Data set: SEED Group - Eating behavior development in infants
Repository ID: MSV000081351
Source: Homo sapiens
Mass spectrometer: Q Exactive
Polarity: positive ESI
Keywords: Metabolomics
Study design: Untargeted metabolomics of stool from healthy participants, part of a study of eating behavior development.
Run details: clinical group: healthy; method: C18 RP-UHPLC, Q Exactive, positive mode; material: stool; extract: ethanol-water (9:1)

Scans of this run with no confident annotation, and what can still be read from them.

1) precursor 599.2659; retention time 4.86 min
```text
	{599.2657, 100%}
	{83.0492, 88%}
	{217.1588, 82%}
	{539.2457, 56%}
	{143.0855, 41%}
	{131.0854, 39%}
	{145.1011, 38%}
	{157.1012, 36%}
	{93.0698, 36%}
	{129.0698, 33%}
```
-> Best ion formula, uncertain: C27H44NaO13+. Another ion of the same compound would help confirm this.
Fragment ions: m/z 83.0492 C5H7O+; m/z 93.0698 C7H9+; m/z 129.0698 C10H9+; m/z 131.0854 C10H11+; m/z 143.0855 C11H11+; m/z 145.1011 C11H13+; m/z 157.1012 C12H13+; m/z 217.1588 C15H21O+; m/z 539.2457 C25H40NaO11+ loss of C2H4O2; m/z 599.2657 C27H44NaO13+ (precursor)

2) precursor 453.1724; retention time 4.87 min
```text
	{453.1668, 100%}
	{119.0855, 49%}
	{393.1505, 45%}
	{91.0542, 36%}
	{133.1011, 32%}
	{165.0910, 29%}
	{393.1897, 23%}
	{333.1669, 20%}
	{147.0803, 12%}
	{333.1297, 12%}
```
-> Precursor loses C2H4O2 to 393.1505. Low-mass fragments fit 119.0855 C9H11+, 91.0542 C7H7+. Formula candidates: C20H30NaO10+ (score 0.31, explains 94%); C15H34O13P+ (score 0.13, explains 100%). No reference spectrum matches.

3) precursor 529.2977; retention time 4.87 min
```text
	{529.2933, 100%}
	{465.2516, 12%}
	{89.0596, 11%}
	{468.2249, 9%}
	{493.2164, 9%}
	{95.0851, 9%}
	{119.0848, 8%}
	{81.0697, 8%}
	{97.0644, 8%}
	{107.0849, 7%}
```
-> Low-mass fragments fit 107.0849 C8H11+, 97.0644 C6H9O+, 95.0851 C7H11+, 89.0596 C4H9O2+, 81.0697 C6H9+. Formula: undetermined. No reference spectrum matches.

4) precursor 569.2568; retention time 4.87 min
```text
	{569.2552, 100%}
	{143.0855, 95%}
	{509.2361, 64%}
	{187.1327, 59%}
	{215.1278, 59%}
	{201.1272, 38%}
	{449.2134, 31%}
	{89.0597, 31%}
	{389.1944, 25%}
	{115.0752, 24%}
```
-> Best ion formula, uncertain: C26H42NaO12+. The call may need more than this one scan.
Fragment ions: m/z 89.0597 C4H9O2+; m/z 115.0752 C6H11O2+; m/z 143.0855 C11H11+; m/z 187.1327 C10H19O3+; m/z 201.1272 C14H17O+; m/z 215.1278 C11H19O4+; m/z 389.1944 C20H30NaO6+ loss of C6H12O6; m/z 449.2134 C22H34NaO8+ loss of C4H8O4; m/z 509.2361 C24H38NaO10+ loss of C2H4O2; m/z 569.2552 C26H42NaO12+ (precursor)

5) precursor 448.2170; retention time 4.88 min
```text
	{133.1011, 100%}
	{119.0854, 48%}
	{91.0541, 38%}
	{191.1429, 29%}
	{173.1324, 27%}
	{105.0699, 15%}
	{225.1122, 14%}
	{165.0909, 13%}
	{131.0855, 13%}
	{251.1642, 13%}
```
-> Likely formula C20H30O10 ([M+NH4]+, ion C20H34NO10+).
Fragment ions: m/z 91.0541 C7H7+; m/z 105.0699 C8H9+; m/z 119.0854 C9H11+; m/z 131.0855 C10H11+; m/z 165.0909 C10H13O2+; m/z 173.1324 C13H17+; m/z 191.1429 C13H19O+; m/z 225.1122 C12H17O4+; m/z 251.1642 C15H23O3+ loss of C5H11NO7
Structure candidates for C20H30O10 [M+NH4]+, most likely first: CC(=O)OC(C)CC(CC(CC1CC(OC(C)=O)CC(=O)O1)OC(C)=O)OC(C)=O: 0.29; CC(=O)OCC1C(COC(C)=O)C(COC(C)=O)C(COC(C)=O)C1COC(C)=O: 0.03; not listed: 0.68

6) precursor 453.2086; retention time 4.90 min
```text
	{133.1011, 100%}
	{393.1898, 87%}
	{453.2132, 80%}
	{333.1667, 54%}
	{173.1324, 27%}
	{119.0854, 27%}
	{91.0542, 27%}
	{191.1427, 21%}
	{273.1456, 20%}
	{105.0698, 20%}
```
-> Precursor loses C6H12O6 to 273.1456. Low-mass fragments fit 173.1324 C13H17+, 119.0854 C9H11+, 105.0698 C8H9+, 91.0542 C7H7+. Formula candidates: C21H34NaO9+ (score 0.23, explains 93%). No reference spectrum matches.

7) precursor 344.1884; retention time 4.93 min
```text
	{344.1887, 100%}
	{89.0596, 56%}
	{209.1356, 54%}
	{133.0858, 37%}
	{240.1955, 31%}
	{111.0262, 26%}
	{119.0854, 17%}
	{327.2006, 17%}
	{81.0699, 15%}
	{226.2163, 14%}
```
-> Likely formula C17H29NO4S ([M+H]+, ion C17H30NO4S+). This scan alone may not settle the call.
Fragment ions: m/z 81.0699 C6H9+; m/z 111.0262 C6H7S+; m/z 119.0854 C9H11+; m/z 209.1356 C13H21S+ loss of C4H9NO4; m/z 226.2163 C14H28NO+ loss of C3H2O3S; m/z 240.1955 C14H26NO2+ loss of C3H4O2S; m/z 344.1887 C17H30NO4S+ (precursor)

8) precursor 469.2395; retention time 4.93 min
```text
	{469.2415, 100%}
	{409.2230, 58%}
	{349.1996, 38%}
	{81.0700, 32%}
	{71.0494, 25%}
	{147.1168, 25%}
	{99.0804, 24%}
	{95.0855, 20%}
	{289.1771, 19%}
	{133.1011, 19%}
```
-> Precursor loses C6H12O6 to 289.1771. Low-mass fragments fit 147.1168 C11H15+, 99.0804 C6H11O+, 95.0855 C7H11+, 81.0700 C6H9+, 71.0494 C4H7O+. Formula candidates: C22H38NaO9+ (score 0.17, explains 88%). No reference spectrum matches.

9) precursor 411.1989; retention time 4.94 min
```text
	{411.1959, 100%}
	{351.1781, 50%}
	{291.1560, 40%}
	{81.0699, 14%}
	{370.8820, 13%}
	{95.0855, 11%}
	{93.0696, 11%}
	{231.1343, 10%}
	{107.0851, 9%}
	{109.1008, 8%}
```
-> Precursor loses C2H4O2 to 351.1781. Low-mass fragments fit 109.1008 C8H13+, 107.0851 C8H11+, 95.0855 C7H11+, 93.0696 C7H9+, 81.0699 C6H9+. Formula: undetermined. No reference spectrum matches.

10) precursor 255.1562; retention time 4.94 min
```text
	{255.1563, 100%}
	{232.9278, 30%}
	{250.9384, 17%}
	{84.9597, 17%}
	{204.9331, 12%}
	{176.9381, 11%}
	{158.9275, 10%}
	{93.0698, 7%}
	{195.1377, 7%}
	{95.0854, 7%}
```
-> Reads as inorganic or metal-containing ion. This scan alone may not settle the call.

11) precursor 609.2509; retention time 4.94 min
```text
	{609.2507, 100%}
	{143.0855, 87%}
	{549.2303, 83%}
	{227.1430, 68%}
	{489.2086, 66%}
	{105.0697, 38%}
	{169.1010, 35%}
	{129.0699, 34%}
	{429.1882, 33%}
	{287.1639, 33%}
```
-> Likely formula C28H42O13 ([M+Na]+, ion C28H42NaO13+).
Fragment ions: m/z 105.0697 C8H9+; m/z 129.0699 C10H9+; m/z 143.0855 C11H11+; m/z 169.1010 C13H13+; m/z 227.1430 C16H19O+; m/z 287.1639 C18H23O3+; m/z 429.1882 C22H30NaO7+ loss of C6H12O6; m/z 489.2086 C24H34NaO9+ loss of C4H8O4; m/z 549.2303 C26H38NaO11+ loss of C2H4O2; m/z 609.2507 C28H42NaO13+ (precursor)

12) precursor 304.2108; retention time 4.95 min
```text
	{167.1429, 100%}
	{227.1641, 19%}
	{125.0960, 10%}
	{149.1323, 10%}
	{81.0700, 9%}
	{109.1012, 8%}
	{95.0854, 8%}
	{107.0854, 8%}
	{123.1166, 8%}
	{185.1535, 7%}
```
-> Likely formula C15H26O5 ([M+NH4]+, ion C15H30NO5+).
Fragment ions: m/z 81.0700 C6H9+; m/z 95.0854 C7H11+; m/z 107.0854 C8H11+ loss of C7H19NO5; m/z 109.1012 C8H13+ loss of C7H17NO5; m/z 123.1166 C9H15+ loss of C6H15NO5; m/z 125.0960 C8H13O+ loss of C7H17NO4; m/z 149.1323 C11H17+ loss of C4H13NO5; m/z 167.1429 C11H19O+ loss of C4H11NO4; m/z 185.1535 C11H21O2+ loss of C4H9NO3; m/z 227.1641 C13H23O3+ loss of C2H7NO2

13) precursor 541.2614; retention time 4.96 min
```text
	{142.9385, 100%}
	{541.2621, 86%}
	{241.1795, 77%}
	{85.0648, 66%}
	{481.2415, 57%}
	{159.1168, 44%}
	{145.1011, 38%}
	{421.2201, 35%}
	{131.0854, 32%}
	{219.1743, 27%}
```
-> Best ion formula, uncertain: C27H41O11+. This scan alone may not settle the call.
Fragment ions: m/z 85.0648 C5H9O+; m/z 131.0854 C10H11+; m/z 145.1011 C11H13+; m/z 159.1168 C12H15+; m/z 219.1743 C15H23O+; m/z 241.1795 C14H25O3+; m/z 481.2415 C25H37O9+ loss of C2H4O2; m/z 541.2621 C27H41O11+ (precursor)

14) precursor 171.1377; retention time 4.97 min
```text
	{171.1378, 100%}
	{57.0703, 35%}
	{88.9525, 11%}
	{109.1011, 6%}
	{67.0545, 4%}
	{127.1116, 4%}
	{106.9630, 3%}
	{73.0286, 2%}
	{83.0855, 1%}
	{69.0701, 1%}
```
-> Tentatively 2-hydroxyethyl octanoate, CCCCCCCC(=O)OCCO or a related isomer (C10H20O3, [M+H-H2O]+).
Fragment ions: m/z 57.0703 C4H9+ loss of C6H10O2; m/z 67.0545 C5H7+ loss of C5H12O2; m/z 73.0286 C3H5O2+ loss of C7H14; m/z 109.1011 C8H13+ loss of C2H6O2; m/z 127.1116 C8H15O+ loss of C2H4O; m/z 171.1378 C10H19O2+ (precursor)
Structure candidates for C10H20O3 [M+H-H2O]+, most likely first: 2-hydroxyethyl octanoate, CCCCCCCC(=O)OCCO: 0.18; not listed: 0.82

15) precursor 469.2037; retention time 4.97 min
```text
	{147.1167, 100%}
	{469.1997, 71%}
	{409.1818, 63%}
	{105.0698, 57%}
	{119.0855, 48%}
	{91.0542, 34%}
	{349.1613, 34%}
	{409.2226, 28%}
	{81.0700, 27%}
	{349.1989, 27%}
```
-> Precursor loses C2H4O2 to 409.1818. Low-mass fragments fit 147.1167 C11H15+, 119.0855 C9H11+, 105.0698 C8H9+, 91.0542 C7H7+, 81.0700 C6H9+. Formula candidates: C21H34NaO10+ (score 0.37, explains 91%). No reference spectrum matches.

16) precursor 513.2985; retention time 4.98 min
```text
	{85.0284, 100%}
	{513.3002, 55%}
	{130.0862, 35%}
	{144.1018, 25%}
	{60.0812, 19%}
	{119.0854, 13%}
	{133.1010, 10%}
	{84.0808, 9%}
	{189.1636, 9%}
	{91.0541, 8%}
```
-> Formula candidates: C26H45N2O6S+ (score 0.61, explains 100%). If C26H45N2O6S+: fragments: 189.1636 C14H21+, 144.1018 C7H14NO2+, 130.0862 C6H12NO2+, 119.0854 C9H11+, 91.0541 C7H7+, 85.0284 C4H5O2+, 84.0808 C5H10N+, 60.0812 C3H10N+. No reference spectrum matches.

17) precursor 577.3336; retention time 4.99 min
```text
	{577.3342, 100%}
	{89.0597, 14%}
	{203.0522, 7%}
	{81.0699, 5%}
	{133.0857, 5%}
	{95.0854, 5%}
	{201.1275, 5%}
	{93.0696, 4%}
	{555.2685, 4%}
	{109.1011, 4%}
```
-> Tentatively CC(CCC(=O)O)C1CCC2C3CCC4CC(OC5OC(CO)C(O)C(O)C5O)CCC4(C)C3CC(O)C12C or a related isomer (C30H50O9, [M+Na]+). Class: Steroids and steroid derivatives. Another ion of the same compound would help confirm this.
Fragment ions: m/z 81.0699 C6H9+; m/z 89.0597 C4H9O2+; m/z 93.0696 C7H9+; m/z 95.0854 C7H11+; m/z 109.1011 C8H13+; m/z 201.1275 C14H17O+; m/z 203.0522 C6H12NaO6+; m/z 577.3342 C30H50NaO9+ (precursor)

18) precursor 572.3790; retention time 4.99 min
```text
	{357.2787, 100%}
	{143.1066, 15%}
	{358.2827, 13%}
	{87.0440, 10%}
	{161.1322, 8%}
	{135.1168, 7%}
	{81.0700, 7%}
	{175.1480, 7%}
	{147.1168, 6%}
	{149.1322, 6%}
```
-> Composition C30H54NO9+; not identified further. Much of the strong signal is not assigned to this ion.

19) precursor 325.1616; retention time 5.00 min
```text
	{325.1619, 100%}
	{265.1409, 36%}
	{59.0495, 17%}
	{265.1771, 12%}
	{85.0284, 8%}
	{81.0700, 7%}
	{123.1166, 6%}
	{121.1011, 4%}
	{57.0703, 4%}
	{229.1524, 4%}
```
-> Likely formula C15H26O6 ([M+Na]+, ion C15H26NaO6+). This scan alone may not settle the call.
Fragment ions: m/z 57.0703 C4H9+; m/z 59.0495 C3H7O+; m/z 81.0700 C6H9+; m/z 85.0284 C4H5O2+; m/z 121.1011 C9H13+; m/z 123.1166 C9H15+; m/z 265.1409 C13H22NaO4+ loss of C2H4O2; m/z 325.1619 C15H26NaO6+ (precursor)

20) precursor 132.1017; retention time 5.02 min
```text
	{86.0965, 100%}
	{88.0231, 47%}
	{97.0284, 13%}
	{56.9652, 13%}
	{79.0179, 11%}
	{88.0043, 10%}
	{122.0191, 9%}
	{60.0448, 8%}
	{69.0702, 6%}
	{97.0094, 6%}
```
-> Tentatively Leucine, CC(C)CC(N)C(=O)O or a related isomer (C6H13NO2, [M+H]+). Class: Carboxylic acids and derivatives.
Fragment ions: m/z 60.0448 C2H6NO+ loss of C4H8O; m/z 69.0702 C5H9+ loss of CH5NO2; m/z 86.0965 C5H12N+ loss of CH2O2
Structure candidates for C6H13NO2 [M+H]+, most likely first: Leucine, CC(C)CC(N)C(=O)O: 0.50; Isoleucine, CCC(C)C(N)C(=O)O: 0.08; Norleucine, CCCCC(N)C(=O)O: 0.03; not listed: 0.39

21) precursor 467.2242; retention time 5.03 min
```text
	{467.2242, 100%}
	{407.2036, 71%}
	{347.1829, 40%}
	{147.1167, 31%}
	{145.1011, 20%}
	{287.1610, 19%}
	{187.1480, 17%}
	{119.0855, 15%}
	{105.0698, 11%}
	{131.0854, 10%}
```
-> Likely formula C22H36O9 ([M+Na]+, ion C22H36NaO9+).
Fragment ions: m/z 105.0698 C8H9+; m/z 119.0855 C9H11+; m/z 131.0854 C10H11+; m/z 145.1011 C11H13+; m/z 147.1167 C11H15+; m/z 187.1480 C14H19+; m/z 287.1610 C16H24NaO3+ loss of C6H12O6; m/z 347.1829 C18H28NaO5+ loss of C4H8O4; m/z 407.2036 C20H32NaO7+ loss of C2H4O2; m/z 467.2242 C22H36NaO9+ (precursor)

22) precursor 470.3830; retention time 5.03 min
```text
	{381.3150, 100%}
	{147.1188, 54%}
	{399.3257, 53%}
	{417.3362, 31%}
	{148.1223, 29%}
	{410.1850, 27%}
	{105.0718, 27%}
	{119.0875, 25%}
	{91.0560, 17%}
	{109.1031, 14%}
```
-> Best ion formula, uncertain: C27H52NO5+. This scan alone may not settle the call. Much of the strong signal is not assigned to this ion.

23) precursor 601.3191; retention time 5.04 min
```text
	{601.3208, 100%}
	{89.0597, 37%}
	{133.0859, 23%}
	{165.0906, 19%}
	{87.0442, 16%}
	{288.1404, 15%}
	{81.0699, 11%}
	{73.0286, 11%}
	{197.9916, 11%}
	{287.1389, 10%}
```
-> Best ion formula, uncertain: C28H50NaO12+. Another ion of the same compound would help confirm this.
Fragment ions: m/z 73.0286 C3H5O2+; m/z 81.0699 C6H9+; m/z 87.0442 C4H7O2+; m/z 89.0597 C4H9O2+; m/z 165.0906 C10H13O2+; m/z 601.3208 C28H50NaO12+ (precursor)

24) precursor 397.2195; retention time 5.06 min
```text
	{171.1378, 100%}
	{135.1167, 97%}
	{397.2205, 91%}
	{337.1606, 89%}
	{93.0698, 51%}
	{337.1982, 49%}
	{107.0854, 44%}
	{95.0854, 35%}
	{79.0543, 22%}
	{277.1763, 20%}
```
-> Likely formula C19H34O7 ([M+Na]+, ion C19H34NaO7+).
Fragment ions: m/z 79.0543 C6H7+; m/z 93.0698 C7H9+; m/z 95.0854 C7H11+; m/z 107.0854 C8H11+; m/z 135.1167 C10H15+; m/z 171.1378 C10H19O2+; m/z 277.1763 C15H26NaO3+ loss of C4H8O4; m/z 337.1606 C16H26NaO6+ loss of C3H8O; m/z 337.1982 C17H30NaO5+ loss of C2H4O2; m/z 397.2205 C19H34NaO7+ (precursor)

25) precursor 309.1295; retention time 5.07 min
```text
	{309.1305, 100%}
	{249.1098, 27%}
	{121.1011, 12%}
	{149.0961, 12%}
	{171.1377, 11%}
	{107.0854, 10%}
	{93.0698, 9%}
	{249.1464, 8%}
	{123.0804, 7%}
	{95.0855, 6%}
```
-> Likely formula C14H22O6 ([M+Na]+, ion C14H22NaO6+).
Fragment ions: m/z 93.0698 C7H9+; m/z 95.0855 C7H11+; m/z 107.0854 C8H11+; m/z 121.1011 C9H13+ loss of C5H9NaO6; m/z 123.0804 C8H11O+ loss of C6H11NaO5; m/z 149.0961 C10H13O+ loss of C4H9NaO5; m/z 171.1377 C10H19O2+ loss of C4H3NaO4; m/z 249.1098 C12H18NaO4+ loss of C2H4O2; m/z 309.1305 C14H22NaO6+ (precursor)

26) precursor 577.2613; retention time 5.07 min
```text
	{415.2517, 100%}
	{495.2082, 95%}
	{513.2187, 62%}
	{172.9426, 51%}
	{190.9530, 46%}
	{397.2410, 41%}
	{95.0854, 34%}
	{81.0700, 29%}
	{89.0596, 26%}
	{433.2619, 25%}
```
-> Best ion formula, uncertain: C26H37N6O9+. The call may need more than this one scan.

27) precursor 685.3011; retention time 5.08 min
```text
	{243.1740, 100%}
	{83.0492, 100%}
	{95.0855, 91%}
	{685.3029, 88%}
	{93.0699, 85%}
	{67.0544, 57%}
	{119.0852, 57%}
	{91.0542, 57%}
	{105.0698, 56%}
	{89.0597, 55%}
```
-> Low-mass fragments fit 119.0852 C9H11+, 105.0698 C8H9+, 95.0855 C7H11+, 93.0699 C7H9+, 91.0542 C7H7+, 89.0597 C4H9O2+, 83.0492 C5H7O+, 67.0544 C5H7+. Formula candidates: C40H45O10+ (score 0.30, explains 96%). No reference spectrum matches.

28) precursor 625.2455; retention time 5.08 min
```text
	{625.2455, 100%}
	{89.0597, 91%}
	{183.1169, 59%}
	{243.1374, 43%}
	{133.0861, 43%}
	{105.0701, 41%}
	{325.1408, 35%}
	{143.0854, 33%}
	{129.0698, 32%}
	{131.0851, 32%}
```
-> Low-mass fragments fit 143.0854 C11H11+, 131.0851 C10H11+, 129.0698 C10H9+, 105.0701 C8H9+, 89.0597 C4H9O2+. Formula candidates: C28H42NaO14+ (score 0.13, explains 96%). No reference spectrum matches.

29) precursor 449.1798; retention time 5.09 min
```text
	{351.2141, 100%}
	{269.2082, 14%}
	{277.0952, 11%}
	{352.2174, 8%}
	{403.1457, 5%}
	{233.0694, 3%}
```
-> Likely formula C18H34O9S ([M+Na]+, ion C18H34NaO9S+). Class: Fatty Acyls. Another ion of the same compound would help confirm this.
Fragment ions: m/z 269.2082 C14H30NaO3+ loss of C4H4O6S; m/z 351.2141 C18H32NaO5+ loss of H2O4S

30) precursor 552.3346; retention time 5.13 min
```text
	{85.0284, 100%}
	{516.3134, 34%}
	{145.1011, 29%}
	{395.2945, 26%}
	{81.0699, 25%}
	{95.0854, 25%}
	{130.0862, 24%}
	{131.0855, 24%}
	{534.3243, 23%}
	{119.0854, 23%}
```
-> Best ion formula, uncertain: C30H50NO6S+.
Fragment ions: m/z 81.0699 C6H9+; m/z 85.0284 C4H5O2+; m/z 95.0854 C7H11+; m/z 119.0854 C9H11+; m/z 130.0862 C6H12NO2+; m/z 131.0855 C10H11+; m/z 145.1011 C11H13+; m/z 395.2945 C27H39O2+ loss of C3H11NO4S; m/z 516.3134 C30H46NO4S+ loss of 2 H2O; m/z 534.3243 C30H48NO5S+ loss of H2O
